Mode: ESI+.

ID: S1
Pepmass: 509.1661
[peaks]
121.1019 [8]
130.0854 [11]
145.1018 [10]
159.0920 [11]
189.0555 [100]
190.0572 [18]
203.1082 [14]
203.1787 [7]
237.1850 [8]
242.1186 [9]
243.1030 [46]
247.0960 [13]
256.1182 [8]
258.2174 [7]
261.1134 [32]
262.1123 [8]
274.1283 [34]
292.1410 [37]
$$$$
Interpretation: Low-mass fragments fit 159.0920 C10H11N2+, 145.1018 C11H13+. No confident formula. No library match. Retention time: 255 s.

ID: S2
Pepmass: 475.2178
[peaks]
107.0862 [24] (C8H11+)
109.1018 [24] (C8H13+)
127.0384 [41] (C6H7O3+)
133.1010 [37] (C10H13+)
137.0961 [59] (C9H13O+)
149.0965 [99] (C10H13O+)
149.1329 [33] (C11H17+)
151.1125 [41] (C10H15O+)
153.0911 [20] (C9H13O2+)
163.1476 [36] (C12H19+)
173.1322 [38] (C13H17+)
189.1279 [30] (C13H17O+)
191.1442 [91]
207.1385 [100] (C13H19O2+)
209.1534 [81] (C13H21O2+)
225.1492 [48] (C13H21O3+)
227.1656 [59]
473.2369 [19]
$$$$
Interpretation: Ion C22H35O11+, likely [M+H]+ of C22H34O11; structure open. Retention time: 234 s.

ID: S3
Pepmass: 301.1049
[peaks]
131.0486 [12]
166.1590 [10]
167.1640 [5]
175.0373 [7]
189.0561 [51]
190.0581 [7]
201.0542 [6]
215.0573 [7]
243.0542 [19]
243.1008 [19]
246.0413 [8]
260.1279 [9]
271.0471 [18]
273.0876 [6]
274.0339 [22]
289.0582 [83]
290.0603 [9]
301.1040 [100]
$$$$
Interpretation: Likely metal adduct ion. Retention time: 261 s.

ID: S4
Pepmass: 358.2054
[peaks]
95.0854 [14] (C7H11+)
105.0699 [14] (C8H9+)
107.0855 [18] (C8H11+)
119.0857 [25] (C9H11+)
121.1012 [32] (C9H13+)
131.0851 [18] (C10H11+)
133.1011 [17] (C10H13+)
145.1015 [44] (C11H13+)
157.1013 [15] (C12H13+)
159.1171 [43] (C12H15+)
161.1331 [21] (C12H17+)
173.1324 [17] (C13H17+)
199.1487 [22] (C15H19+)
201.1640 [100] (C15H21+)
202.1677 [12]
217.1591 [18] (C15H21O+)
219.1745 [13] (C15H23O+)
233.1362 [21] (C15H21S+)
$$$$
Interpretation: Best ion formula, uncertain: C18H32NO4S+. Retention time: 212 s.

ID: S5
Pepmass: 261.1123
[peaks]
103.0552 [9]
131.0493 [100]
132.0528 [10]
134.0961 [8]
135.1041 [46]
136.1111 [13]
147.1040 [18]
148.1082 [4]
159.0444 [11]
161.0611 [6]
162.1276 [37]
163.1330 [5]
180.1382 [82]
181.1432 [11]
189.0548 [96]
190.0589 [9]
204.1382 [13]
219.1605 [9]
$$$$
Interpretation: Ion formula C15H17O4+; adduct and structure open. A better scan would help confirm this. Much of the strong signal is not assigned to this ion. Retention time: 276 s.

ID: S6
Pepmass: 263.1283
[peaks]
117.0328 [31] (C8H5O+)
135.0432 [23] (C8H7O2+)
143.0851 [9] (C11H11+)
145.0281 [100] (C9H5O2+)
146.0334 [10]
147.0450 [15]
149.0602 [64] (C9H9O2+)
161.0590 [41] (C10H9O2+)
163.0765 [9]
171.0804 [11] (C12H11O+)
177.0542 [82] (C10H9O3+)
178.0593 [12]
188.0864 [10]
189.0902 [30] (C12H13O2+)
201.0911 [21] (C13H13O2+)
203.1067 [73] (C13H15O2+)
207.1018 [13] (C12H15O3+)
219.1000 [19]
$$$$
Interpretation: Ion C15H19O4+, likely [M+H]+ of C15H18O4; structure open. Likely class: Cinnamic acids and derivatives. Retention time: 224 s.

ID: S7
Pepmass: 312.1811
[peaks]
81.0704 [19] (C6H9+)
95.0863 [23] (C7H11+)
128.0327 [14]
137.1325 [90] (C10H17+)
138.1355 [6]
140.0341 [47] (C6H6NO3+)
151.0401 [8]
152.0337 [9] (C7H6NO3+)
158.0454 [28] (C6H8NO4+)
176.0544 [27] (C6H10NO5+)
188.0548 [18] (C7H10NO5+)
210.0872 [6]
224.1641 [9] (C13H22NO2+)
238.1442 [10] (C13H20NO3+)
256.1195 [8]
300.0526 [6]
301.0591 [11]
312.1811 [100] (C16H26NO5+ precursor)
$$$$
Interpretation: Ion C16H26NO5+, likely [M+H]+ of C16H25NO5; structure open. Retention time: 233 s.

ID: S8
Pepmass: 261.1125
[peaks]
103.0536 [14] (C8H7+)
131.0491 [93] (C9H7O+)
132.0527 [7]
133.0635 [2]
159.0447 [10] (C10H7O2+)
161.0587 [5] (C10H9O2+)
173.0594 [2]
175.0375 [2]
177.0536 [2]
189.0548 [100] (C11H9O3+)
190.0591 [9]
201.0556 [3]
215.0590 [6]
216.0605 [11]
243.1035 [3]
244.0552 [6]
258.0755 [2]
259.0805 [27]
$$$$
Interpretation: [M+H-H2O]+ of C15H18O5; best candidate, uncertain: Meranzin, COc1ccc2ccc(=O)oc2c1CC(O)C(C)(C)O. Another ion of the same compound would help confirm this. Retention time: 290 s.

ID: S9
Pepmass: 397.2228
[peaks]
93.0708 [16] (C7H9+)
119.0863 [19] (C9H11+)
127.0399 [20] (C6H7O3+)
133.0997 [31]
135.1173 [26] (C10H15+)
145.0991 [24]
147.1155 [16]
149.0962 [100] (C10H13O+)
159.1169 [26] (C12H15+)
161.0955 [21] (C11H13O+)
161.1300 [20]
177.1280 [26] (C12H17O+)
189.0551 [37] (C11H9O3+)
199.1474 [18] (C15H19+)
201.1629 [26] (C15H21+)
217.1614 [44]
219.1737 [37] (C15H23O+)
235.1692 [16] (C15H23O2+)
$$$$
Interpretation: Best ion formula, uncertain: C21H33O7+. Retention time: 236 s.

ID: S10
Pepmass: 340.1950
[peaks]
81.0332 [7] (C5H5O+)
85.0290 [8] (C4H5O2+)
91.0544 [100] (C7H7+)
92.0583 [9]
99.0451 [5]
105.0692 [4] (C8H9+)
109.0284 [16] (C6H5O2+)
117.0705 [4] (C9H9+)
119.0845 [6] (C9H11+)
121.1002 [7] (C9H13+)
127.0382 [21] (C6H7O3+)
129.0165 [4]
129.0701 [5] (C10H9+)
131.0836 [5]
145.1005 [7] (C11H13+)
159.1175 [9] (C12H15+)
161.1339 [5]
201.1627 [11] (C15H21+)
$$$$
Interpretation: Best ion formula, uncertain: C18H30NO3S+. Another ion of the same compound would help confirm this. Retention time: 213 s.

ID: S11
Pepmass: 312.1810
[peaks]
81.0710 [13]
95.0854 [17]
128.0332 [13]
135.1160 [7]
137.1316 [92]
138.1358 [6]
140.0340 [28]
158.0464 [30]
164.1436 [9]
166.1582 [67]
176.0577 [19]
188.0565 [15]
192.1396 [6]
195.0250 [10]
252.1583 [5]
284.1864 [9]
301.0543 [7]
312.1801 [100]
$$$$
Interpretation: Losses from the precursor: CO to 284.1864. Low-mass fragments fit 164.1436 C11H18N+, 140.0340 C6H6NO3+, 95.0854 C7H11+. No confident formula. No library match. Retention time: 240 s.

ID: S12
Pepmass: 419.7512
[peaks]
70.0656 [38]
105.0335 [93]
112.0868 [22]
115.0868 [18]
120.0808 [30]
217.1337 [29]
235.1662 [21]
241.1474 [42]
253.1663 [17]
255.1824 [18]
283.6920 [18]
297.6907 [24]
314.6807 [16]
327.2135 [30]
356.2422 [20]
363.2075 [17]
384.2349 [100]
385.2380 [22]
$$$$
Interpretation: Low-mass fragments fit 120.0808 C8H10N+, 115.0868 C5H11N2O+, 112.0868 C5H10N3+, 70.0656 C4H8N+. Often a marker: 120.0808 (phenylalanine immonium), 70.0656 (proline immonium); isomers are possible. No confident formula. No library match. Retention time: 287 s.

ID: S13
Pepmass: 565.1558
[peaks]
283.0606 [30] (C16H11O5+)
284.0639 [6]
313.0710 [100] (C17H13O6+)
314.0743 [20]
323.0924 [5] (C19H15O5+)
337.0713 [28] (C19H13O6+)
338.0748 [7]
343.0823 [6] (C18H15O7+)
367.0818 [15] (C20H15O7+)
379.0818 [17]
380.0850 [4]
397.0923 [37] (C21H17O8+)
398.0964 [9]
415.1032 [42] (C21H19O9+)
416.1064 [11]
433.1135 [67] (C21H21O10+)
434.1171 [17]
565.1555 [21] (C26H29O14+ precursor)
$$$$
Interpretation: [M+H]+ of C26H28O14; a weak lead is O=c1cc(-c2ccc(O)cc2)oc2c(C3OC(CO)C(O)C(O)C3OC3OC(CO)C(O)C3O)c(O)cc(O)c12 or something close to it. Likely class: Flavonoids. Retention time: 223 s.
Candidates for C26H28O14 [M+H]+, with the chance of each: 10% Isovitexin 2''-O-arabinoside, O=c1cc(-c2ccc(O)cc2)oc2cc(O)c(C3OC(CO)C(O)C(O)C3OC3OCC(O)C(O)C3O)c(O)c12 | 6% O=c1cc(-c2ccc(O)cc2)oc2c(C3OC(CO)C(O)C(O)C3OC3OCC(O)C(O)C3O)c(O)cc(O)c12 | 4% O=c1cc(-c2ccc(O)cc2)oc2c(C3OC(CO)C(O)C(O)C3OC3OC(CO)C(O)C3O)c(O)cc(O)c12 | 80% not listed

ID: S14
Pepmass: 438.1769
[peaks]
110.0236 [13] (C5H4NO2+)
127.0386 [11] (C6H7O3+)
133.1000 [7]
152.0701 [8] (C8H10NO2+)
161.1324 [5] (C12H17+)
162.0564 [6]
169.0967 [8]
177.0544 [6] (C10H9O3+)
201.1626 [5]
204.0655 [75] (C11H10NO3+)
205.0500 [26] (C11H9O4+)
219.1761 [7]
258.1120 [54] (C15H16NO3+)
259.1149 [8]
276.1242 [100]
277.1250 [14]
435.1976 [8]
438.1793 [8] (C21H28NO9+ precursor)
$$$$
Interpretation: Ion C21H28NO9+, likely [M+H]+ of C21H27NO9; structure open. Likely class: Quinolines and derivatives. A better scan would help confirm this. Retention time: 215 s.

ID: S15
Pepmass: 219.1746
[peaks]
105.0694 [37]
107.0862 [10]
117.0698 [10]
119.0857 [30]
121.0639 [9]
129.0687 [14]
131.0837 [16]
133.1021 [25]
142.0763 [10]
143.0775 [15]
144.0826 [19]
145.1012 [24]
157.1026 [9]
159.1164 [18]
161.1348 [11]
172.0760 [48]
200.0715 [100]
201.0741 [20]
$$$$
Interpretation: Ion formula C15H23O+; adduct and structure open. Much of the strong signal is not assigned to this ion. Retention time: 232 s.

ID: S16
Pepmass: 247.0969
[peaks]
119.0512 [5]
128.0615 [4]
129.0666 [5]
131.0480 [11]
143.0502 [4]
145.0621 [5]
147.0426 [23]
155.0856 [4]
159.0441 [6] (C10H7O2+)
165.0691 [6] (C13H9+)
175.0394 [100] (C10H7O3+)
176.0413 [4]
187.0413 [5]
189.0537 [4] (C11H9O3+)
201.0536 [4] (C12H9O3+)
203.1071 [4] (C13H15O2+)
229.0847 [11]
247.0949 [11] (C14H15O4+ precursor)
$$$$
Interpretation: Ion C14H15O4+, likely [M+H]+ of C14H14O4; structure open. Likely class: Coumarins and derivatives. A better scan would help confirm this. Retention time: 242 s.
Candidates for C14H14O4 [M+H]+, with the chance of each: 25% CC1(C)Oc2ccc3ccc(=O)oc3c2CC1O | 13% columbianetin, CC(C)(O)C1Cc2c(ccc3ccc(=O)oc23)O1 | 9% CC1(CO)CCc2c(ccc3ccc(=O)oc23)O1 | 7% CC(CO)C1Cc2c(ccc3ccc(=O)oc23)O1 (in silico) | 3% CC1(C)OC1Cc1c(O)ccc2ccc(=O)oc12 | 43% not listed

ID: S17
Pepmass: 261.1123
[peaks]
103.0546 [6] (C8H7+)
117.0721 [3]
131.0489 [100] (C9H7O+)
132.0526 [6]
135.1050 [6]
145.0660 [3]
159.0439 [10] (C10H7O2+)
161.0597 [4]
162.1293 [5]
173.0601 [4] (C11H9O2+)
178.1215 [3]
180.1383 [13]
187.0409 [3]
189.0546 [93] (C11H9O3+)
190.0586 [9]
217.0878 [3]
230.1554 [5]
245.1765 [4]
$$$$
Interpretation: [M+H]+ of C15H16O4; a weak lead is Isomeranzin, COc1ccc2ccc(=O)oc2c1CC(=O)C(C)C or something close to it. Likely class: Coumarins and derivatives. Retention time: 278 s.
Candidates, with the chance of each: 13% Meranzin, COc1ccc2ccc(=O)oc2c1CC(O)C(C)(C)O as [M+H-H2O]+ | 9% Isomeranzin, COc1ccc2ccc(=O)oc2c1CC(=O)C(C)C as [M+H]+ | 8% Meranzin, COc1ccc2ccc(=O)oc2c1CC1OC1(C)C as [M+H]+ | 70% not listed

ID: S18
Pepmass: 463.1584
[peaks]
145.0995 [2]
161.1325 [2] (C12H17+)
162.0561 [2]
196.1125 [6]
201.1628 [3] (C15H21+)
283.0942 [17] (C15H16NaO4+)
284.0992 [3]
301.0717 [4]
301.1053 [7] (C15H18NaO5+)
302.1045 [5]
304.0832 [7]
343.1150 [3] (C17H20NaO6+)
354.1343 [2]
373.1283 [3] (C20H21O7+)
403.1385 [8] (C21H23O8+)
404.1381 [2]
445.1464 [4] (C21H26NaO9+)
463.1577 [100] (C21H28NaO10+ precursor)
$$$$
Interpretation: Ion C21H28NaO10+, likely [M+Na]+ of C21H28O10; structure open. A better scan would help confirm this. Retention time: 247 s.
Candidates for C21H28O10 [M+Na]+, with the chance of each: 14% COc1ccc2ccc(=O)oc2c1CC(O)C(C)(C)OC1OC(CO)C(O)C(O)C1O | 86% not listed

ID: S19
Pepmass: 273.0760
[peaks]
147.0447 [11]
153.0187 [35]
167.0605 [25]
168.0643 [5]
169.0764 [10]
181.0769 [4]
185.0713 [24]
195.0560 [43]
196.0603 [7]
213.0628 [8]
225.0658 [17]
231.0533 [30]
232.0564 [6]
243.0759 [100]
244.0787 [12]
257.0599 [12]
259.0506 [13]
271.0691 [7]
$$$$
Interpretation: Ion formula C15H13O5+; adduct and structure open. Much of the strong signal is not assigned to this ion. Retention time: 292 s.

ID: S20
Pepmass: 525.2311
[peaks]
217.1585 [12] (C15H21O+)
259.1671 [10] (C15H24NaO2+)
261.1826 [11] (C15H26NaO2+)
274.0704 [7]
277.1768 [17] (C15H26NaO3+)
287.0393 [6] (C11H11O9+)
289.0525 [28] (C9H14NaO9+)
361.0931 [7]
421.2191 [6] (C21H34NaO7+)
439.2294 [12] (C21H36NaO8+)
463.2324 [5]
479.2259 [14] (C23H36NaO9+)
481.2411 [57] (C23H38NaO9+)
482.2450 [15]
483.2539 [11]
507.2188 [6] (C24H36NaO10+)
523.2159 [26]
525.2302 [100] (C24H38NaO11+ precursor)
$$$$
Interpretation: Ion C24H38NaO11+, likely [M+Na]+ of C24H38O11; structure open. Retention time: 273 s.

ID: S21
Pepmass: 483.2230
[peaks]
97.0278 [14] (C5H5O2+)
127.0392 [35] (C6H7O3+)
133.1010 [20] (C10H13+)
145.0500 [14] (C6H9O4+)
145.1024 [14]
149.0962 [100] (C10H13O+)
157.1017 [15] (C12H13+)
159.1153 [22]
161.0949 [17]
189.1642 [13] (C14H21+)
196.1113 [34]
201.1648 [17]
214.1226 [28]
217.1591 [49] (C15H21O+)
219.1755 [20]
235.1690 [45] (C15H23O2+)
335.0798 [22]
359.0807 [18]
$$$$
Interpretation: Ion C24H35O10+, likely [M+H]+ of C24H34O10; structure open. Retention time: 252 s.

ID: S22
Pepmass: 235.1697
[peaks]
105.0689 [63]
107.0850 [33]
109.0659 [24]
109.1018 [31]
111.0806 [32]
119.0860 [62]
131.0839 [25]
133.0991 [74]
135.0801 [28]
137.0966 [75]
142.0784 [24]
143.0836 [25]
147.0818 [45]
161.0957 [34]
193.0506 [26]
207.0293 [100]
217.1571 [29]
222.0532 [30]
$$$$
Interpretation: Ion formula C15H23O2+; adduct and structure open. Retention time: 287 s.

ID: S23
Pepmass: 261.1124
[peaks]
103.0542 [8] (C8H7+)
131.0490 [96] (C9H7O+)
132.0525 [9]
159.0444 [11] (C10H7O2+)
161.0596 [6] (C10H9O2+)
173.0598 [2]
175.0390 [2]
177.0545 [2]
189.0548 [100] (C11H9O3+)
190.0584 [9]
201.0551 [3]
243.1023 [2]
$$$$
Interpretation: [M+H]+ of C15H16O4; a weak lead is Isomeranzin, COc1ccc2ccc(=O)oc2c1CC(=O)C(C)C or something close to it. Likely class: Coumarins and derivatives. Retention time: 293 s.
Candidates, with the chance of each: 13% Meranzin, COc1ccc2ccc(=O)oc2c1CC(O)C(C)(C)O as [M+H-H2O]+ | 9% Isomeranzin, COc1ccc2ccc(=O)oc2c1CC(=O)C(C)C as [M+H]+ | 8% Meranzin, COc1ccc2ccc(=O)oc2c1CC1OC1(C)C as [M+H]+ | 70% not listed

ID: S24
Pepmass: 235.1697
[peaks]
81.0713 [13]
91.0544 [19] (C7H7+)
105.0702 [33] (C8H9+)
107.0857 [19] (C8H11+)
119.0865 [21] (C9H11+)
121.1016 [14] (C9H13+)
131.0840 [14]
133.1016 [19] (C10H13+)
135.0812 [16] (C9H11O+)
145.1003 [14] (C11H13+)
147.0449 [13]
148.0516 [18]
149.0963 [100] (C10H13O+)
151.0406 [12]
176.0473 [34]
193.0506 [38]
203.0365 [14]
207.0285 [42]
$$$$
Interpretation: Best ion formula, uncertain: C15H23O2+. Retention time: 270 s.

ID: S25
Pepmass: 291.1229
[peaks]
105.0705 [3]
133.0639 [8] (C9H9O+)
146.0380 [2]
161.0599 [63] (C10H9O2+)
162.0623 [5]
189.0556 [8]
204.0431 [3]
207.0655 [4] (C11H11O4+)
219.0652 [100] (C12H11O4+)
220.0689 [11]
$$$$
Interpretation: Ion C16H19O5+, likely [M+H]+ of C16H18O5; structure open. Likely class: Coumarins and derivatives. Retention time: 261 s.
Candidates, with the chance of each: 10% Isosibiricin, COc1cc(OC)c2ccc(=O)oc2c1CC(=O)C(C)C as [M+H]+ | 4% Sibiricin, COc1cc(OC)c2ccc(=O)oc2c1CC1OC1(C)C as [M+H]+ | 3% Isomexoticin, COc1cc(OC)c2ccc(=O)oc2c1CC(O)C(C)(C)O as [M+H-H2O]+ | 83% not listed

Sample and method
Source given for the study: food metagenome
MS platform: maXis
This injection: method: dilution 1x; extract: ethanol
Project: GFOP - Food - Plate16 fruit/veg
